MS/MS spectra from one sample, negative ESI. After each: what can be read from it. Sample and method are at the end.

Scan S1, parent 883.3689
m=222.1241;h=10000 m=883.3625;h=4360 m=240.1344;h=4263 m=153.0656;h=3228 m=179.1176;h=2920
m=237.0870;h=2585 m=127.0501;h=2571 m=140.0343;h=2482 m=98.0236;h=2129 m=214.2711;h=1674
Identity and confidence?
Low-mass fragments fit 140.0343 C6H6NO3-, 98.0236 C4H4NO2-. No confident formula. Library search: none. It comes off at 3.9 min. Collision energy 40.

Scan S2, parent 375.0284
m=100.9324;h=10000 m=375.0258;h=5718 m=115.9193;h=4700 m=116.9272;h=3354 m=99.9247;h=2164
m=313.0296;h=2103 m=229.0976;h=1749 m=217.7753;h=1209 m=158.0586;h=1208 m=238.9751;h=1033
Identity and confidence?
No confident formula. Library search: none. It comes off at 3.9 min. Collision energy 40.

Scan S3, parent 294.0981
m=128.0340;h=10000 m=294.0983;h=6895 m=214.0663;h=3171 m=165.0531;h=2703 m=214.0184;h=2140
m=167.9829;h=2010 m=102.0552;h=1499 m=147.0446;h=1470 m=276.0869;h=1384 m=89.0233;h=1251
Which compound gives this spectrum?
Ion C14H16NO6-, likely [M-H]- of C14H17NO6; structure open. Class: Carboxylic acids and derivatives. It comes off at 3.9 min. Collision energy 40.
Ranked candidates for C14H17NO6 [M-H]-: 2-[[2-(4-methylphenoxy)acetyl]amino]pentanedioic acid, Cc1ccc(OCC(=O)NC(CCC(=O)O)C(=O)O)cc1 11% | 2-[3-(3-hydroxyphenyl)propanoylamino]pentanedioic acid, O=C(O)CCC(NC(=O)CCc1cccc(O)c1)C(=O)O 8% | 2-[3-(4-hydroxyphenyl)propanoylamino]pentanedioic acid, O=C(O)CCC(NC(=O)CCc1ccc(O)cc1)C(=O)O (in silico) 4% | 2-[[2-(3-methoxyphenyl)acetyl]amino]pentanedioic acid, COc1cccc(CC(=O)NC(CCC(=O)O)C(=O)O)c1 4% | not listed 73%
Peak formulas, by exact mass: 89.0233 C3H5O3- | 102.0552 C4H8NO2- | 128.0340 C5H6NO3- | 147.0446 C9H7O2- | 165.0531 C9H9O3- | 276.0869 C14H14NO5- | 294.0983 precursor

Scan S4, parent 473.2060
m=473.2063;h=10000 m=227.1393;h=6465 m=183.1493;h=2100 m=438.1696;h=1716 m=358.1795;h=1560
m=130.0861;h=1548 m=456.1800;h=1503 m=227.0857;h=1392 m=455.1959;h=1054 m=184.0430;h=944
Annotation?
Probably not a sample metabolite as such: magnesium adduct ion, MgC18H33N4O9-. It comes off at 3.9 min. Collision energy 40.

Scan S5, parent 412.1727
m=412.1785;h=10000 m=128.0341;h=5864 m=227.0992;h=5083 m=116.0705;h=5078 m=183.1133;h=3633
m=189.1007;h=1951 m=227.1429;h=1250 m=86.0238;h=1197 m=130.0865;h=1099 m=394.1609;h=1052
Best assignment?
Losses from the precursor: H2O to 394.1609. Tentative formulas, best first: C18H26N3O8-, score 0.71. If right, neutral C18H27N3O8, [M-H]-. Assuming C18H26N3O8-: main product ions: 394.1609 C18H24N3O7-, 227.1429 C16H19O-, 189.1007 C11H13N2O-, 183.1133 C9H15N2O2-, 130.0865 C6H12NO2-, 128.0341 C5H6NO3-, 116.0705 C5H10NO2-, 86.0238 C3H4NO2-. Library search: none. It comes off at 3.9 min. Collision energy 40.

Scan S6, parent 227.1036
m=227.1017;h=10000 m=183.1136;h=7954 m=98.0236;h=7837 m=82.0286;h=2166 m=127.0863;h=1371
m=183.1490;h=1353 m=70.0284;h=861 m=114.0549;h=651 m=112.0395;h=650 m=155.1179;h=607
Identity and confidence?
[M-H]- of C10H16N2O4; probably Pyroglutamylvaline, CC(C)C(NC(=O)C1CCC(=O)N1)C(=O)O or a near isomer. Class: Carboxylic acids and derivatives. It comes off at 3.9 min. Collision energy 40.
Ranked candidates for C10H16N2O4 [M-H]-: Pyroglutamylvaline, CC(C)C(NC(=O)C1CCC(=O)N1)C(=O)O 73% | 2-[(5-oxopyrrolidine-2-carbonyl)amino]pentanoic acid, CCCC(NC(=O)C1CCC(=O)N1)C(=O)O 4% | not listed 23%
Peak formulas, by exact mass: 70.0284 C3H4NO- | 82.0286 C4H4NO- | 98.0236 C4H4NO2- | 112.0395 C5H6NO2- | 114.0549 C5H8NO2- | 127.0863 C6H11N2O- | 155.1179 C8H15N2O- | 183.1136 C9H15N2O2- | 227.1017 precursor

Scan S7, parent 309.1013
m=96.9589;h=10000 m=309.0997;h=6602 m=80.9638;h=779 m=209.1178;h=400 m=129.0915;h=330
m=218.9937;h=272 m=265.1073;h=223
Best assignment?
Ion C12H21O7S-, likely [M-H]- of C12H22O7S; structure open. It comes off at 3.9 min. Collision energy 40.
Peak formulas, by exact mass: 80.9638 HO3S- | 96.9589 HO4S- | 309.0997 precursor

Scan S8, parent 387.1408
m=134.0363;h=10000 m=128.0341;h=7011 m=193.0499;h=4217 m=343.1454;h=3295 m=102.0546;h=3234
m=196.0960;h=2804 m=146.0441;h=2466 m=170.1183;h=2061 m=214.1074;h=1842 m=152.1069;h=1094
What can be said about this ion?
Low-mass fragments fit 170.1183 C9H16NO2-, 128.0341 C5H6NO3-, 102.0546 C4H8NO2-. Tentative formulas, best first: C16H23N2O9-, score 0.45. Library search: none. It comes off at 3.9 min. Collision energy 40.

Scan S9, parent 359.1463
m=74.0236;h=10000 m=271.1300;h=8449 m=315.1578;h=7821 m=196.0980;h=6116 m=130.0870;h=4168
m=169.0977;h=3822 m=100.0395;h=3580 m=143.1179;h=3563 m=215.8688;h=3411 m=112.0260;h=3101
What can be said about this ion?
Low-mass fragments fit 130.0870 C6H12NO2-, 100.0395 C4H6NO2-, 74.0236 C2H4NO2-. No confident formula. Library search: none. It comes off at 3.9 min. Collision energy 40.

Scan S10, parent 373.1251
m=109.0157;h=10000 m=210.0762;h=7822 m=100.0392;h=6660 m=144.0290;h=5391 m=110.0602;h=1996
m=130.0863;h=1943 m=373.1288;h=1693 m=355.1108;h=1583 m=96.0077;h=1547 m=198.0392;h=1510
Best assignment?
Losses from the precursor: H2O to 355.1108. Tentative formulas, best first: C15H21N2O9-, score 0.76. If right, neutral C15H22N2O9, [M-H]-. Assuming C15H21N2O9-: peaks explained: 355.1108 C15H19N2O8-, 210.0762 C10H12NO4-, 198.0392 C8H8NO5-, 144.0290 C5H6NO4-, 130.0863 C6H12NO2-, 110.0602 C6H8NO-, 100.0392 C4H6NO2-, 96.0077 C4H2NO2-. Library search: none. It comes off at 3.9 min. Collision energy 40.

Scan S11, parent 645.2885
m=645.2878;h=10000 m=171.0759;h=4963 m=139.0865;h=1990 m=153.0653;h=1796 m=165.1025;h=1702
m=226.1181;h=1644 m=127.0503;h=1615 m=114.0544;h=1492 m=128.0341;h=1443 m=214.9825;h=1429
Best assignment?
Low-mass fragments fit 128.0341 C5H6NO3-. No confident formula. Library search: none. It comes off at 3.9 min. Collision energy 40.

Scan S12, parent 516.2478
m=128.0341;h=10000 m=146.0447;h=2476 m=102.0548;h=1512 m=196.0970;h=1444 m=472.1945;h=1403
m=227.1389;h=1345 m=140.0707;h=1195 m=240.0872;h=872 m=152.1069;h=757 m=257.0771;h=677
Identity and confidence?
Low-mass fragments fit 128.0341 C5H6NO3-, 102.0548 C4H8NO2-. No confident formula. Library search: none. The spectrum may be mixed. It comes off at 3.9 min. Collision energy 40.

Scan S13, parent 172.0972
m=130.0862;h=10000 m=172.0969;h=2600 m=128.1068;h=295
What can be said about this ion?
Tentatively N-acetyl-l-leucine, CC(=O)NC(CC(C)C)C(=O)O or a related isomer (C8H15NO3, [M-H]-). Class: Carboxylic acids and derivatives. It comes off at 3.9 min. Collision energy 40.
Ranked candidates for C8H15NO3 [M-H]-: N-acetyl-l-leucine, CC(=O)NC(CC(C)C)C(=O)O 52% | N-Acetyl-allo-isoleucine, CCC(C)C(NC(C)=O)C(=O)O 19% | not listed 29%
Peak formulas, by exact mass: 130.0862 C6H12NO2- | 172.0969 precursor

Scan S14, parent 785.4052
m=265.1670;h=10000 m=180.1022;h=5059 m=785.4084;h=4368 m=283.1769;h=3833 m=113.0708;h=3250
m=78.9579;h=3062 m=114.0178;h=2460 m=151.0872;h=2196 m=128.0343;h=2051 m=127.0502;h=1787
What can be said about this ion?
Low-mass fragments fit 128.0343 C5H6NO3-, 114.0178 C4H4NO3-, 113.0708 C5H9N2O-. No confident formula. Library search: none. It comes off at 3.9 min. Collision energy 40.

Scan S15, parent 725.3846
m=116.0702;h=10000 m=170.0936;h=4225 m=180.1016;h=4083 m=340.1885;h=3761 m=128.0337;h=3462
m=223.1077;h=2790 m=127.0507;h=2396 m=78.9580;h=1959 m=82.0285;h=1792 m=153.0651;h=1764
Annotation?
Low-mass fragments fit 116.0702 C5H10NO2-. No confident formula. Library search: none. It comes off at 3.9 min. Collision energy 40.

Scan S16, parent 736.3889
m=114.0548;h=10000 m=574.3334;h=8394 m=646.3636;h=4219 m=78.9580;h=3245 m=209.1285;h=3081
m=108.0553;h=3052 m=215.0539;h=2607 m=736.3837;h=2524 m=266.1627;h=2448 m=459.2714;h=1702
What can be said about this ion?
Losses from the precursor: C6H10O5 to 574.3334. Low-mass fragments fit 114.0548 C5H8NO2-. No confident formula. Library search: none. It comes off at 3.9 min. Collision energy 40.

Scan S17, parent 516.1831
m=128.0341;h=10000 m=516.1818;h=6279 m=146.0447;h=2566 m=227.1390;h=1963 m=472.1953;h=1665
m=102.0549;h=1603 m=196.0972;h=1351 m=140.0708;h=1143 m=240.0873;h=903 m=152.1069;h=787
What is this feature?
Low-mass fragments fit 128.0341 C5H6NO3-, 102.0549 C4H8NO2-. No confident formula. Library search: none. It comes off at 4.0 min. Collision energy 40.

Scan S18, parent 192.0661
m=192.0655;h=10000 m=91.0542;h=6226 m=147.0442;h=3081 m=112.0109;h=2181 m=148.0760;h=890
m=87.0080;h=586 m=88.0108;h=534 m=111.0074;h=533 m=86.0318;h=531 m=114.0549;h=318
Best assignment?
[M-H]- of C10H11NO3; best candidate, uncertain: N-Formyl-phenylalanine, O=CNC(Cc1ccccc1)C(=O)O. It comes off at 4.0 min. Collision energy 40.
Ranked candidates for C10H11NO3 [M-H]-: N-Formyl-phenylalanine, O=CNC(Cc1ccccc1)C(=O)O 61% | (1-formamido-2-phenylethyl) formate, O=CNC(Cc1ccccc1)OC=O 7% | not listed 32%
Peak formulas, by exact mass: 87.0080 C3H3O3- | 91.0542 C7H7- | 111.0074 C5H3O3- | 147.0442 C9H7O2- | 148.0760 C9H10NO- | 192.0655 precursor

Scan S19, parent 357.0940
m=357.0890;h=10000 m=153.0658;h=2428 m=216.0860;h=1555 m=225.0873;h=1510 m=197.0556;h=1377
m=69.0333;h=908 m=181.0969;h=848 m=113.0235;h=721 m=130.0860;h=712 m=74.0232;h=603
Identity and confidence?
Low-mass fragments fit 113.0235 C5H5O3-, 74.0232 C2H4NO2-. Tentative formulas, best first: C15H21N2O4S2-, score 0.18. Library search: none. It comes off at 4.0 min. Collision energy 40.

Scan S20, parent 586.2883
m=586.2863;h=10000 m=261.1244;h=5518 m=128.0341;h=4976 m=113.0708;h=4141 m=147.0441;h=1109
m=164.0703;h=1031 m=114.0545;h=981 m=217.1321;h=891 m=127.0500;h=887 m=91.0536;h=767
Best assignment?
Low-mass fragments fit 128.0341 C5H6NO3-, 113.0708 C5H9N2O-. No confident formula. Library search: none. It comes off at 4.0 min. Collision energy 40.

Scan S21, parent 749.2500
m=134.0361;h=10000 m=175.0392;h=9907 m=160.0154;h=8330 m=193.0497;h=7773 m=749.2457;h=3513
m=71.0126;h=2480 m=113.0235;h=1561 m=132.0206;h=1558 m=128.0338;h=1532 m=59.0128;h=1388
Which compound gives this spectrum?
Best ion formula, uncertain: C32H45O20-. It comes off at 4.0 min. Collision energy 40.
Peak formulas, by exact mass: 59.0128 C2H3O2- | 71.0126 C3H3O2- | 113.0235 C5H5O3- | 175.0392 C10H7O3- | 193.0497 C10H9O4- | 749.2457 precursor

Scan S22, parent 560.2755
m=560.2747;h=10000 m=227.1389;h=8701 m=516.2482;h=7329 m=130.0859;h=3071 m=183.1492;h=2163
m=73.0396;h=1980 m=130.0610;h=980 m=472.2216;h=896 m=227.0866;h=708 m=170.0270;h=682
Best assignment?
Best ion formula, uncertain: C24H42N5O8S-. It comes off at 4.0 min. Collision energy 40.
Peak formulas, by exact mass: 73.0396 C2H5N2O- | 130.0610 C4H8N3O2- | 130.0859 C6H12NO2- | 170.0270 C7H8NO2S- | 183.1492 C10H19N2O- | 227.1389 C11H19N2O3- | 472.2216 C20H34N5O6S- | 516.2482 C22H38N5O7S- | 560.2747 precursor

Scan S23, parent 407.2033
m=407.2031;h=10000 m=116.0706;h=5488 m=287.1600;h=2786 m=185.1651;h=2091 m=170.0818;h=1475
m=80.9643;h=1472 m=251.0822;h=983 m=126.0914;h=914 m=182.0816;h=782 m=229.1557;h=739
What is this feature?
Tentative formulas, best first: C17H31N2O9-, score 0.62. Assuming C17H31N2O9-: assigned ions: 287.1600 C13H23N2O5-, 229.1557 C11H21N2O3-, 185.1651 C10H21N2O-, 182.0816 C9H12NO3-, 170.0818 C8H12NO3-, 126.0914 C7H12NO-, 116.0706 C5H10NO2-. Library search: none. It comes off at 4.0 min. Collision energy 40.

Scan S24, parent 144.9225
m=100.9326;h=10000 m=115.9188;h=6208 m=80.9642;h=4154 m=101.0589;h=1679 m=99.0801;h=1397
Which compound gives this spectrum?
Likely inorganic or metal-containing ion. It comes off at 4.0 min. Collision energy 40.

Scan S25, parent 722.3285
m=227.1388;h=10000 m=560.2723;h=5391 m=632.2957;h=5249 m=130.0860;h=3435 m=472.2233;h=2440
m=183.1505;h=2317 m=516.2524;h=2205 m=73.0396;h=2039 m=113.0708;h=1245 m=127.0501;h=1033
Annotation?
Losses from the precursor: C6H10O5 to 560.2723. Low-mass fragments fit 113.0708 C5H9N2O-, 73.0396 C2H5N2O-. No confident formula. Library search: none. It comes off at 4.0 min. Collision energy 40.

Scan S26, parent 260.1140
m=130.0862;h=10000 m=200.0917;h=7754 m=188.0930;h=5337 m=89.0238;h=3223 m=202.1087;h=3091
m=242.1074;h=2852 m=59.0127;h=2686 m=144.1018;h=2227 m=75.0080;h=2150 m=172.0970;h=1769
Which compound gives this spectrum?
Losses from the precursor: C2H4O2 to 200.0917. Low-mass fragments fit 89.0238 C3H5O3-, 75.0080 C2H3O3-, 59.0127 C2H3O2-. No confident formula. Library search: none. It comes off at 4.0 min. Collision energy 40.

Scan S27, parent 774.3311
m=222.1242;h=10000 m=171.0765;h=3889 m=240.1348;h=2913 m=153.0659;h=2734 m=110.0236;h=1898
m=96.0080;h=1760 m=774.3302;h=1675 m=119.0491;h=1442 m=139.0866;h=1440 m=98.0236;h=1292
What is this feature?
Best ion formula, uncertain: C35H48N7O13-. It comes off at 4.0 min. Collision energy 40.
Peak formulas, by exact mass: 96.0080 C4H2NO2- | 98.0236 C4H4NO2- | 110.0236 C5H4NO2- | 119.0491 C8H7O- | 139.0866 C7H11N2O- | 153.0659 C7H9N2O2- | 171.0765 C7H11N2O3- | 774.3302 precursor

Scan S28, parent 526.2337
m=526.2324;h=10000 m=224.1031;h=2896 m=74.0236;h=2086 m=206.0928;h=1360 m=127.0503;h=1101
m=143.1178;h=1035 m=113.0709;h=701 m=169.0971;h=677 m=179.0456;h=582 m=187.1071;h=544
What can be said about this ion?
Low-mass fragments fit 113.0709 C5H9N2O-, 74.0236 C2H4NO2-. No confident formula. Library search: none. It comes off at 4.0 min. Collision energy 40.

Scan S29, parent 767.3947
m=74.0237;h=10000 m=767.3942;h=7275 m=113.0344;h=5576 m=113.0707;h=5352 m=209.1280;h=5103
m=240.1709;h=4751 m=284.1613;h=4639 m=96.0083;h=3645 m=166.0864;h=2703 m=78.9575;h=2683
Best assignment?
Low-mass fragments fit 96.0083 C4H2NO2-, 74.0237 C2H4NO2-. No confident formula. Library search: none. It comes off at 4.0 min. Collision energy 40.

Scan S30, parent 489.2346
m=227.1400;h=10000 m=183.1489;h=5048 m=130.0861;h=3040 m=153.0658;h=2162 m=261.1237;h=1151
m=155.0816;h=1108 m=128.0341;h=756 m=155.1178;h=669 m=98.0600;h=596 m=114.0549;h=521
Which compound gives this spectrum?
Ion C24H33N4O7-, likely [M-H]- of C24H34N4O7; structure open. A better scan would help confirm this. The spectrum may be mixed. It comes off at 4.0 min. Collision energy 40.
Ranked candidates for C24H34N4O7 [M-H]-: CC(C)C(N)C(=O)NC(CCC(=O)O)C(=O)N1CCCC1C(=O)NC(Cc1ccccc1)C(=O)O (in silico) 19% | not listed 81%
Peak formulas, by exact mass: 98.0600 C5H8NO- | 114.0549 C5H8NO2- | 128.0341 C5H6NO3- | 130.0861 C6H12NO2- | 153.0658 C7H9N2O2- | 155.0816 C7H11N2O2- | 155.1178 C8H15N2O- | 183.1489 C10H19N2O- | 261.1237 C14H17N2O3-

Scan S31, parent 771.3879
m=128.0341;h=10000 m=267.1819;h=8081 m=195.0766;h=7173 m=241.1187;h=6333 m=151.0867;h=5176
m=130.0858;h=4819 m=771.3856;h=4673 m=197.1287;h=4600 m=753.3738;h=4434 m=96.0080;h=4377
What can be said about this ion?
Losses from the precursor: H2O to 753.3738. Low-mass fragments fit 128.0341 C5H6NO3-, 96.0080 C4H2NO2-. No confident formula. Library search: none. It comes off at 4.0 min. Collision energy 40.

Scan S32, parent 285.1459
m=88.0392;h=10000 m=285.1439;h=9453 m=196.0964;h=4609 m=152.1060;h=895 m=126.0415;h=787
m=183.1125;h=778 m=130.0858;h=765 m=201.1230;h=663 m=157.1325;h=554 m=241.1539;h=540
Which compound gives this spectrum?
Best ion formula, uncertain: C13H21N2O5-. It comes off at 4.0 min. Collision energy 40.
Peak formulas, by exact mass: 88.0392 C3H6NO2- | 130.0858 C6H12NO2- | 152.1060 C9H14NO- | 157.1325 C8H17N2O- | 183.1125 C9H15N2O2- | 196.0964 C10H14NO3- | 201.1230 C9H17N2O3- | 241.1539 C12H21N2O3- | 285.1439 precursor

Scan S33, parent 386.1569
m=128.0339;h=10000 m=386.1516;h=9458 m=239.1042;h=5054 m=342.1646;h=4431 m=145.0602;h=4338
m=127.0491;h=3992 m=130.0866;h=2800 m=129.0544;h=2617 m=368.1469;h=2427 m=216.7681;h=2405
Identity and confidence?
Losses from the precursor: CO2 to 342.1646. No confident formula. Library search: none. It comes off at 4.0 min. Collision energy 40.

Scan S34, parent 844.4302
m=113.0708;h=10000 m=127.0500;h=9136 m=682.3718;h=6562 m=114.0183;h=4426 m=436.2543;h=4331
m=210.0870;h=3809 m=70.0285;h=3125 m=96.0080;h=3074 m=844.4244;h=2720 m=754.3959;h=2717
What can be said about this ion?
Losses from the precursor: C6H10O5 to 682.3718. Low-mass fragments fit 114.0183 C4H4NO3-, 113.0708 C5H9N2O-, 96.0080 C4H2NO2-, 70.0285 C3H4NO-. No confident formula. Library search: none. It comes off at 4.0 min. Collision energy 40.
